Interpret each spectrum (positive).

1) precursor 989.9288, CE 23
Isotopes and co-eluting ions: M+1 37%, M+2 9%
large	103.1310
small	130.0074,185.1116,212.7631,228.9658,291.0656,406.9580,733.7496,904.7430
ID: Best ion formula, uncertain: C63H122NO6+. What was isolated is the M+1 isotope of that ion. tR 12.7 min.

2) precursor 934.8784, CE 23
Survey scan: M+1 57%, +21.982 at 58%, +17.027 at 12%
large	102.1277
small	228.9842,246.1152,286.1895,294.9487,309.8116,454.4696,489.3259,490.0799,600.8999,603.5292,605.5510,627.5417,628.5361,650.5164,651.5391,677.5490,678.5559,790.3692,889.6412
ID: Best ion formula, uncertain: C59H116NO6+. tR 12.7 min.

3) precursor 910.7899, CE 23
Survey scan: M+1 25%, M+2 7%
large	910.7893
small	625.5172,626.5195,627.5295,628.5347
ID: Best ion formula, uncertain: C57H106NaO6+. What was isolated is the M+1 isotope of that ion. tR 12.7 min.

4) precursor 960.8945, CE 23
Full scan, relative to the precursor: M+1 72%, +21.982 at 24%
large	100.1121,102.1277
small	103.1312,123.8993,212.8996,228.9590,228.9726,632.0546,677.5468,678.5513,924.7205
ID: Best ion formula, uncertain: C61H118NO6+. Class: Glycerolipids. tR 12.6 min.

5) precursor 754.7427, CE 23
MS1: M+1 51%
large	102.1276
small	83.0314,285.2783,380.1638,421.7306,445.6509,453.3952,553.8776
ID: Best ion formula, uncertain: C51H96NO2+. tR 12.7 min.

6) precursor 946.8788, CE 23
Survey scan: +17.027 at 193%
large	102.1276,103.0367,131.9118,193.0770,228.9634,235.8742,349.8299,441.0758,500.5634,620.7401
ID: Best ion formula, uncertain: C60H116NO6+. Much of the strong signal is not assigned to this ion. tR 12.7 min.

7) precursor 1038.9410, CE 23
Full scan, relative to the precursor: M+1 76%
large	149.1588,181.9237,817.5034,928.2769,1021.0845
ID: Best ion formula, uncertain: C67H124NO6+. Much of the strong signal is not assigned to this ion. tR 12.7 min.

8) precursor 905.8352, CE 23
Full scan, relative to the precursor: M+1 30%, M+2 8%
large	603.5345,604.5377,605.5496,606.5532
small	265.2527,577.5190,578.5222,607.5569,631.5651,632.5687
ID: The ion is C57H110NO6+. What was isolated is the M+1 isotope of that ion. tR 12.7 min.

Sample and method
Organism or sample type: Homo sapiens
Mass spectrometer: Thermo Orbitrap Exploris 240
This injection: time: 24 hours post infection; material: cultured fibroblast cells; treatment: mock infection; strain: HFF-hTERT fibroblasts; sample source: Primary human fibroblast cells (HFF)
Study: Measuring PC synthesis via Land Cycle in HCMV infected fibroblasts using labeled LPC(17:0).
